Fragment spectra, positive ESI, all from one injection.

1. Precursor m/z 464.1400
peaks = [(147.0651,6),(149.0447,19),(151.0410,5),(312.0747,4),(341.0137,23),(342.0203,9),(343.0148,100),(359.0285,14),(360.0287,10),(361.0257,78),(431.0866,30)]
By mass alone: 149.0447 C5H9O5+, 147.0651 C6H11O4+. RT 16.2 min.

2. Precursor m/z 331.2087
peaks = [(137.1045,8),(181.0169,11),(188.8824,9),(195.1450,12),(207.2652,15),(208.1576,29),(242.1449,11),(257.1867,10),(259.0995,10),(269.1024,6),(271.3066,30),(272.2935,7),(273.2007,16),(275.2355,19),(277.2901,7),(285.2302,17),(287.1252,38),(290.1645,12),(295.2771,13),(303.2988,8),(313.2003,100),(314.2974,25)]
Ion formula probably C15H32NaO6+. Another ion of the same compound would help confirm this. Much of the strong signal is not assigned to this ion. RT 3.0 min.

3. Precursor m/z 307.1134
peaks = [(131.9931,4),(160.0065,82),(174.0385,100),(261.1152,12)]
Composition C11H19N2O8+; not identified further. This scan alone may not settle the call. RT 2.3 min.

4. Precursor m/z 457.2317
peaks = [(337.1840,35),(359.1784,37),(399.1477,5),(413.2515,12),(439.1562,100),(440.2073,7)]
Composition C21H39NaO7P+; not identified further. This scan alone may not settle the call. Much of the strong signal is not assigned to this ion. RT 7.1 min.

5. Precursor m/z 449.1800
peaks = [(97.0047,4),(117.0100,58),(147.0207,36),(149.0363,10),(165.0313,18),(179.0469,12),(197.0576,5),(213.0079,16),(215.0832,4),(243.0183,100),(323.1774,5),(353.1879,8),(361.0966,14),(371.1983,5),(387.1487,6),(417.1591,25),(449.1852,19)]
Tentative formulas, best first: C20H31N2NaO6P+ (84% of fragment height). RT 6.3 min.

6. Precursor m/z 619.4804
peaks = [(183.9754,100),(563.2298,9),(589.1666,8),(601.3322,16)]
Ion formula probably C33H68N2O6P+. This scan alone may not settle the call. RT 11.6 min.

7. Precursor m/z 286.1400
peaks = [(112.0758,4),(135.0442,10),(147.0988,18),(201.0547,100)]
Tentative formulas, best first: C10H25NO6P+ (76% of fragment height). RT 4.1 min.

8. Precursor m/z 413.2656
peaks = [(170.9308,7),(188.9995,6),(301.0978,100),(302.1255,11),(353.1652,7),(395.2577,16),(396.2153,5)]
Ion formula probably C24H38NaO4+. Another ion of the same compound would help confirm this. RT 14.0 min.

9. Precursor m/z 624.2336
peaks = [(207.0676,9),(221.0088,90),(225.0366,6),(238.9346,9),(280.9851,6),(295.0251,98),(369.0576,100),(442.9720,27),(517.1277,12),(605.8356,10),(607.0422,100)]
Likely siloxane background ion. This scan alone may not settle the call. Estimated probability 0.93. RT 22.1 min.

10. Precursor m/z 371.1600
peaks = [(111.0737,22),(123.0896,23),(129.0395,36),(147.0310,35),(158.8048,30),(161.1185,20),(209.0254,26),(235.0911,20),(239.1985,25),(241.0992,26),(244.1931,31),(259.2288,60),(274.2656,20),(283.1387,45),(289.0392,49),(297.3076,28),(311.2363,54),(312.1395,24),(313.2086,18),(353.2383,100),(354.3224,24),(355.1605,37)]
Unassigned. RT 31.1 min.

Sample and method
Organism: Homo sapiens
Instrument: LTQ Velos ETD
Method: LC-MS/MS lipidomics, positive mode
Clinical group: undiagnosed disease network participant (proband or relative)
Material: blood plasma
Project: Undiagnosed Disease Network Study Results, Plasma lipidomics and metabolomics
